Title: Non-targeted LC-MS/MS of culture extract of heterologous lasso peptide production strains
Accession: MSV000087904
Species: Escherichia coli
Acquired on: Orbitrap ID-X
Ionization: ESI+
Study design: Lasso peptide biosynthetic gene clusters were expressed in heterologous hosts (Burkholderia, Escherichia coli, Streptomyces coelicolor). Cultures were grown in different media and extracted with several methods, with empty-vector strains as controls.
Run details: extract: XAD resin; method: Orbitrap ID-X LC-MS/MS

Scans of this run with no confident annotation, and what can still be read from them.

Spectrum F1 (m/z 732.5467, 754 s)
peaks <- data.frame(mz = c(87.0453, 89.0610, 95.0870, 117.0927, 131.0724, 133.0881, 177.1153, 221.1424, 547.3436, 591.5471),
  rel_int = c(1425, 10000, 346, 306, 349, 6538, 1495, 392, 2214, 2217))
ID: Best ion formula, uncertain: C36H78NO13+. This scan alone may not settle the call.

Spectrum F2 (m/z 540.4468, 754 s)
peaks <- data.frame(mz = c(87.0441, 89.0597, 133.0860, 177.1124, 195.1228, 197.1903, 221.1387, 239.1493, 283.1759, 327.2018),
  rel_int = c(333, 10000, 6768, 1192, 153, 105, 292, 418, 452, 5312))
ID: Tentatively CCCCCCCCCCCCCCOCCOCCOCCOCCOCCOCCOCCO or a related isomer (C28H58O8, [M+NH4]+). Likely class: Organooxygen compounds.
Ranked candidates for C28H58O8 [M+NH4]+: CCCCCCCCCCCCCCOCCOCCOCCOCCOCCOCCOCCO 0.61; other 0.39
Peaks: 327.2018: C14H31O8+; 283.1759: C12H27O7+; 239.1493: C10H23O6+

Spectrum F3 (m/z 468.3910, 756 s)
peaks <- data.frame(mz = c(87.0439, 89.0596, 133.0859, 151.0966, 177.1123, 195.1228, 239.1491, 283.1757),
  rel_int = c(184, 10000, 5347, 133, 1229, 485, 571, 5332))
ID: C24H54NO7+; most likely C24H50O7 as [M+NH4]+. No structure assigned. Likely class: Organooxygen compounds.
Ranked candidates for C24H50O7 [M+NH4]+: Hexaethylene glycol monododecyl ether, CCCCCCCCCCCCOCCOCCOCCOCCOCCOCCO 0.38; CCCCCCCCCCC(C)OCCOCCOCCOCCOCCOCCO (in silico) 0.05; other 0.57
Peaks: 283.1757: C12H27O7+; 239.1491: C10H23O6+; 195.1228: C8H19O5+

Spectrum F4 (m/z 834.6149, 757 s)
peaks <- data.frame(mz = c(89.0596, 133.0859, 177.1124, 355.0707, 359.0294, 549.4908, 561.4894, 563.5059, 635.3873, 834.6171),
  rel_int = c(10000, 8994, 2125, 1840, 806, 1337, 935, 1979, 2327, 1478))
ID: Best ion formula, uncertain: C41H88NO15+. This scan alone may not settle the call.
Ranked candidates for C41H84O15 [M+NH4]+: CCCCCCCCCCCCCOCCOCCOCCOCCOCCOCCOCCOCCOCCOCCOCCOCCOCCOCCO 0.29; other 0.71
Peaks: 834.6171: C41H88NO15+ precursor; 635.3873: C28H59O15+; 355.0707: C8H19O15+; 177.1124: C8H17O4+; 89.0596: C4H9O2+

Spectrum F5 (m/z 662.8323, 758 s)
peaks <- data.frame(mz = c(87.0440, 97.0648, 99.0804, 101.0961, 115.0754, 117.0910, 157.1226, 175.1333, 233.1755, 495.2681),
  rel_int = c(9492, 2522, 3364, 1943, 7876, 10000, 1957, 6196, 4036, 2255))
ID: Small ions: 157.1226 C9H17O2+, 117.0910 C6H13O2+, 115.0754 C6H11O2+, 101.0961 C6H13O+, 99.0804 C6H11O+, 97.0648 C6H9O+, 87.0440 C4H7O2+. Formula: undetermined. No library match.

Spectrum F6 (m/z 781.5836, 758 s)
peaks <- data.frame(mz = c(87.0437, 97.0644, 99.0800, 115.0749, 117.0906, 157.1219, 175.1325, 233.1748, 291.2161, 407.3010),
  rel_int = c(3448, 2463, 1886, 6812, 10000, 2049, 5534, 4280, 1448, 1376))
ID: Small ions: 87.0437 C4H7O2+. Formula: undetermined. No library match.

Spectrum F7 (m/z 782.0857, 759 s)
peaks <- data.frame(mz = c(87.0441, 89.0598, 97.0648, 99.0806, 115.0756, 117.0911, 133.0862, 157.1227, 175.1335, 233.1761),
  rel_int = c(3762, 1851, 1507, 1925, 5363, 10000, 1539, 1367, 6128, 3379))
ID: Small ions: 157.1227 C9H17O2+, 117.0911 C6H13O2+, 115.0756 C6H11O2+, 99.0806 C6H11O+, 97.0648 C6H9O+, 89.0598 C4H9O2+, 87.0441 C4H7O2+. Formula: undetermined. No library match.

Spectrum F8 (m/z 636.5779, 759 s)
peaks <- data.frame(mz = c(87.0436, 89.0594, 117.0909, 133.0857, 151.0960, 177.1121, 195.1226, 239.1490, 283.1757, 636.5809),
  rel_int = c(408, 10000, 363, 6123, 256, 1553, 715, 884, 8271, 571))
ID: Best ion formula, uncertain: C36H78NO7+.
Ranked candidates for C36H74O7 [M+NH4]+: CCCCCCCCCCCCOCCOCCOCCOCCOCCOCCOCCCCCCCCCCCC 0.09; CCCCCCCCCCCCCCCCCCCCCCCCOCCOCCOCCOCCOCCOCCO (in silico) 0.08; other 0.83
Peaks: 636.5809: C36H78NO7+ precursor; 283.1757: C12H27O7+; 239.1490: C10H23O6+; 195.1226: C8H19O5+; 87.0436: C4H7O2+

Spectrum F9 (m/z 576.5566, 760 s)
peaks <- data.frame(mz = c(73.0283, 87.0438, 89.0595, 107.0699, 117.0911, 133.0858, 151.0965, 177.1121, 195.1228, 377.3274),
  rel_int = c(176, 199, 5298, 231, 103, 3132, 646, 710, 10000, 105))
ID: C34H74NO5+; most likely C34H70O5 as [M+NH4]+. No structure assigned.
Ranked candidates for C34H70O5 [M+NH4]+: CCCCCCCCCCCCCCCCCCCCCCCCCCOCCOCCOCCOCCO (in silico) 0.17; CCCCCCCCCCCCCOCCOCCOCCOCCOCCCCCCCCCCCCC 0.07; other 0.76
Peaks: 195.1228: C8H19O5+; 151.0965: C6H15O4+

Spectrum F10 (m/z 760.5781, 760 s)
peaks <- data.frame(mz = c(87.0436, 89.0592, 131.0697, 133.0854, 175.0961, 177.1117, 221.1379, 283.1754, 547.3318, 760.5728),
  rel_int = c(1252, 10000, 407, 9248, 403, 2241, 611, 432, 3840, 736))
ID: C38H82NO13+; most likely C38H78O13 as [M+NH4]+. No structure assigned. Likely class: Organooxygen compounds.
Ranked candidates for C38H78O13 [M+NH4]+: CCCCCCCCCCCCCCOCCOCCOCCOCCOCCOCCOCCOCCOCCOCCOCCOCCO 0.36; CCCCCCCCCCCCC(C)OCCOCCOCCOCCOCCOCCOCCOCCOCCOCCOCCOCCO (in silico) 0.03; other 0.61
Peaks: 760.5728: C38H82NO13+ precursor; 547.3318: C24H51O13+; 283.1754: C12H27O7+; 221.1379: C10H21O5+; 177.1117: C8H17O4+; 175.0961: C8H15O4+; 131.0697: C6H11O3+; 89.0592: C4H9O2+; 87.0436: C4H7O2+

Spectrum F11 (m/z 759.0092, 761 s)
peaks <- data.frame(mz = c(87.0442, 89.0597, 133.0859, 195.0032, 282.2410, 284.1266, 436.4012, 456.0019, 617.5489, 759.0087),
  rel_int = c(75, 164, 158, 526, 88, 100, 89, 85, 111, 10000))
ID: Small ions: 89.0597 C4H9O2+, 87.0442 C4H7O2+. Formula: undetermined. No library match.

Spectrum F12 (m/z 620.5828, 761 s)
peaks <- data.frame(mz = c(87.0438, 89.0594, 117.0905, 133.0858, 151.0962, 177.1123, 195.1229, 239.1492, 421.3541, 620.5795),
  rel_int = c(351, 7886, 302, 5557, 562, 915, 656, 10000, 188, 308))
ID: Small ions: 89.0594 C4H9O2+. Formula: undetermined. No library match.

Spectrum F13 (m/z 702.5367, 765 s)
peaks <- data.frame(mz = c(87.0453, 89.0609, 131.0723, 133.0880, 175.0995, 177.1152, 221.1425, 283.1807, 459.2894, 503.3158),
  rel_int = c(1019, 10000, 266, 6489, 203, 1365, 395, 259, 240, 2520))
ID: Best ion formula, uncertain: C35H76NO12+.

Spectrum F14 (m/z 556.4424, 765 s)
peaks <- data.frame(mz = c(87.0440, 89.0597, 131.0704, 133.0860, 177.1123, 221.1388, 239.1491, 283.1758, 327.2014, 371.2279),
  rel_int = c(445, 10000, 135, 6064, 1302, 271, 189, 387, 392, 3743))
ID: [M+NH4]+ of C28H58O9; probably Octaethylene glycol monododecyl ether, CCCCCCCCCCCCOCCOCCOCCOCCOCCOCCOCCOCCO or a near isomer. Likely class: Organooxygen compounds.
Ranked candidates for C28H58O9 [M+NH4]+: Octaethylene glycol monododecyl ether, CCCCCCCCCCCCOCCOCCOCCOCCOCCOCCOCCOCCO 0.71; other 0.29
Peaks: 371.2279: C16H35O9+; 177.1123: C8H17O4+; 89.0597: C4H9O2+; 87.0440: C4H7O2+

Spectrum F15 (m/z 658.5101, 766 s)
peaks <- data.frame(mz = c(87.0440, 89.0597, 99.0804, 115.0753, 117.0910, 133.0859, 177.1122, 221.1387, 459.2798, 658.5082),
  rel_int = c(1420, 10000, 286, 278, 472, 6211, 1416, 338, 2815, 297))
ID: C33H72NO11+; most likely C33H68O11 as [M+NH4]+. No structure assigned. Likely class: Organooxygen compounds.
Ranked candidates for C33H68O11 [M+NH4]+: C13-Alcohol-10-ethoxylate, CCCCCCCCCCCCCOCCOCCOCCOCCOCCOCCOCCOCCOCCOCCO 0.23; CCCCCCCCCCCC(C)OCCOCCOCCOCCOCCOCCOCCOCCOCCOCCO 0.20; CC(C)CCCCCCCCCCOCCOCCOCCOCCOCCOCCOCCOCCOCCOCCO 0.05; other 0.52
Peaks: 658.5082: C33H72NO11+ precursor; 459.2798: C20H43O11+; 177.1122: C8H17O4+; 117.0910: C6H13O2+; 89.0597: C4H9O2+; 87.0440: C4H7O2+

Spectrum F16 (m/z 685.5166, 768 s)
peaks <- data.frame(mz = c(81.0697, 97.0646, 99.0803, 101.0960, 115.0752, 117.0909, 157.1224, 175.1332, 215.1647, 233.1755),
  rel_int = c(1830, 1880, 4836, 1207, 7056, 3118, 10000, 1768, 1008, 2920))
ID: Small ions: 157.1224 C9H17O2+, 117.0909 C6H13O2+, 115.0752 C6H11O2+, 101.0960 C6H13O+, 99.0803 C6H11O+, 97.0646 C6H9O+, 81.0697 C6H9+. Formula: undetermined. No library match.

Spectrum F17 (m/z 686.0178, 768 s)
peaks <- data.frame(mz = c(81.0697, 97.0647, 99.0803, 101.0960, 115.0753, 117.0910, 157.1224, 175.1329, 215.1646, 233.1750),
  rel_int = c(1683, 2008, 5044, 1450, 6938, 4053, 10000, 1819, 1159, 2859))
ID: Small ions: 157.1224 C9H17O2+, 117.0910 C6H13O2+, 115.0753 C6H11O2+, 101.0960 C6H13O+, 99.0803 C6H11O+, 97.0647 C6H9O+, 81.0697 C6H9+. Formula: undetermined. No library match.

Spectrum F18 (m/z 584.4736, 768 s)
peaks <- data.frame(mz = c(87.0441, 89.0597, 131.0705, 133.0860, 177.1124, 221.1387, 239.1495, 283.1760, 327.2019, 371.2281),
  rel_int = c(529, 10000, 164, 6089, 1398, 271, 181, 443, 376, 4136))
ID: Tentatively CCCCCCCCCCCCCCOCCOCCOCCOCCOCCOCCOCCOCCO or a related isomer (C30H62O9, [M+NH4]+). Likely class: Organooxygen compounds.
Ranked candidates for C30H62O9 [M+NH4]+: CCCCCCCCCCCCCCOCCOCCOCCOCCOCCOCCOCCOCCO 0.60; other 0.40
Peaks: 371.2281: C16H35O9+; 283.1760: C12H27O7+; 177.1124: C8H17O4+; 89.0597: C4H9O2+; 87.0441: C4H7O2+

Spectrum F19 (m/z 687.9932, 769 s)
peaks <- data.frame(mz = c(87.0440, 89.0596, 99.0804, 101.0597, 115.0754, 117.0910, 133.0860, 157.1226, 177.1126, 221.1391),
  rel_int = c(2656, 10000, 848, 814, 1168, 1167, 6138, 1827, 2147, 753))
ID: Small ions: 157.1226 C9H17O2+, 117.0910 C6H13O2+, 115.0754 C6H11O2+, 101.0597 C5H9O2+, 99.0804 C6H11O+, 89.0596 C4H9O2+, 87.0440 C4H7O2+. Formula: undetermined. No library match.

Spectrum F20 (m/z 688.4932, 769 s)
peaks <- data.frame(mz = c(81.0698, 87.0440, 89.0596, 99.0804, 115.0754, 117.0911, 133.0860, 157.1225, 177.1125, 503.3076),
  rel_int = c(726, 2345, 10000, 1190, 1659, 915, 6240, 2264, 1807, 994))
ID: Formula candidates: C37H71NO8P+ (83% of fragment height). The first would be C37H70NO8P as [M+H]+. If C37H71NO8P+: main product ions: 157.1225 C9H17O2+, 117.0911 C6H13O2+, 115.0754 C6H11O2+, 99.0804 C6H11O+, 87.0440 C4H7O2+, 81.0698 C6H9+. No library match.

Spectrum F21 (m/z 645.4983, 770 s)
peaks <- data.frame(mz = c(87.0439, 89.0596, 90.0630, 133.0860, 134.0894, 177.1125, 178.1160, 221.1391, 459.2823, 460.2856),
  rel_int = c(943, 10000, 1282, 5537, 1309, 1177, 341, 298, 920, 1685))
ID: C32H70NO11+; most likely C32H66O11 as [M+NH4]+. No structure assigned. Likely class: Organooxygen compounds. What was isolated is the M+1 isotope of that ion.

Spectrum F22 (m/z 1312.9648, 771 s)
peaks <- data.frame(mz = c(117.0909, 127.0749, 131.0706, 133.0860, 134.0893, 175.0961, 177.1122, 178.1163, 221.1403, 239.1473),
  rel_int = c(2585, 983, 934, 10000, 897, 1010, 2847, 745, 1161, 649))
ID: Small ions: 131.0706 C6H11O3+, 117.0909 C6H13O2+. Formula: undetermined. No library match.

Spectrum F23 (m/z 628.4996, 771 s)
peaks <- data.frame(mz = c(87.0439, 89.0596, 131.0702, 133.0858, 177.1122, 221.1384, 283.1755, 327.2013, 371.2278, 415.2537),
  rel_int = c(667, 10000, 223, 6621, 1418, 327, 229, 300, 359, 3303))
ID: Tentatively CCCCCCCCCCCCCCOCCOCCOCCOCCOCCOCCOCCOCCOCCO or a related isomer (C32H66O10, [M+NH4]+). Likely class: Organooxygen compounds.
Ranked candidates for C32H66O10 [M+NH4]+: CCCCCCCCCCCCCCOCCOCCOCCOCCOCCOCCOCCOCCOCCO 0.66; other 0.34
Peaks: 415.2537: C18H39O10+; 177.1122: C8H17O4+; 89.0596: C4H9O2+; 87.0439: C4H7O2+

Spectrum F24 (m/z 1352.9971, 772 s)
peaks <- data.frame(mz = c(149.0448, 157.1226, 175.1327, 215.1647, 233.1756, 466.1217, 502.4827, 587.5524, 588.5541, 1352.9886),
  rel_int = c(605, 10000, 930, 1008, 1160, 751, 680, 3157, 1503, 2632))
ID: Small ions: 157.1226 C9H17O2+, 149.0448 C5H9O5+. Formula: undetermined. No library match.

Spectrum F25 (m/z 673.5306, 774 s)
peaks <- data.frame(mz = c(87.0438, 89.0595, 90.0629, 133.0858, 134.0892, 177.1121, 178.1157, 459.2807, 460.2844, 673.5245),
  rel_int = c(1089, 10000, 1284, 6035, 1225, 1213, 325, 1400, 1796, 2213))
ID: C34H74NO11+; most likely C34H70O11 as [M+NH4]+. No structure assigned. Likely class: Organooxygen compounds. What was isolated is the M+1 isotope of that ion.

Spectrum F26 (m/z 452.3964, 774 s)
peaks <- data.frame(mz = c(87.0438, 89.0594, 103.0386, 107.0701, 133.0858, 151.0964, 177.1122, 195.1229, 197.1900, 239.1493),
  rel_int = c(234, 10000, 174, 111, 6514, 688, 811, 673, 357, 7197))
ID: [M+NH4]+ of C24H50O6; probably CCCCCCCCCCCCCCOCCOCCOCCOCCOCCO or a near isomer. Likely class: Organooxygen compounds.
Ranked candidates for C24H50O6 [M+NH4]+: CCCCCCCCCCCCCCOCCOCCOCCOCCOCCO 0.75; other 0.25
Peaks: 239.1493: C10H23O6+; 195.1229: C8H19O5+; 151.0964: C6H15O4+

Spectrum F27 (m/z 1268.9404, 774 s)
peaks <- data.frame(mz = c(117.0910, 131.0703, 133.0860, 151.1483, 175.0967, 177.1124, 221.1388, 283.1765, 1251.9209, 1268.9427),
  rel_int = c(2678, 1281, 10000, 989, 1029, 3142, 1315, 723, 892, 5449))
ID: Small ions: 151.1483 C11H19+, 131.0703 C6H11O3+, 117.0910 C6H13O2+. Formula: undetermined. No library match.

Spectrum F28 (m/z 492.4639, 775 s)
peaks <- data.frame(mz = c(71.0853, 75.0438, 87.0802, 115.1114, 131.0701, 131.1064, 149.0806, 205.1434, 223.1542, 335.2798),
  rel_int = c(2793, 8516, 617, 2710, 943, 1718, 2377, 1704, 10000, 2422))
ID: Small ions: 131.1064 C7H15O2+, 131.0701 C6H11O3+, 87.0802 C5H11O+, 75.0438 C3H7O2+, 71.0853 C5H11+. Formula: undetermined. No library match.

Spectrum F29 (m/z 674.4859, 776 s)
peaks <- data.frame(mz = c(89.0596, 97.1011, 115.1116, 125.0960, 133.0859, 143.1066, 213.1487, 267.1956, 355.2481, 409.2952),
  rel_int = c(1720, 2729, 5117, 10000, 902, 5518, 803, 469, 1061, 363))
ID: C36H68NO10+; most likely C36H64O10 as [M+NH4]+. No structure assigned.
Peaks: 355.2481: C20H35O5+; 267.1956: C16H27O3+; 213.1487: C12H21O3+; 143.1066: C8H15O2+; 125.0960: C8H13O+; 115.1116: C7H15O+; 97.1011: C7H13+

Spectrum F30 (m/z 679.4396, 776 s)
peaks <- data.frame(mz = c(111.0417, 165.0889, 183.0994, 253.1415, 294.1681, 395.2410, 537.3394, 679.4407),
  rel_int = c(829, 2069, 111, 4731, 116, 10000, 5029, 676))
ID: Ion formula C33H68KO11+; adduct and structure open. Another ion of the same compound would help confirm this.
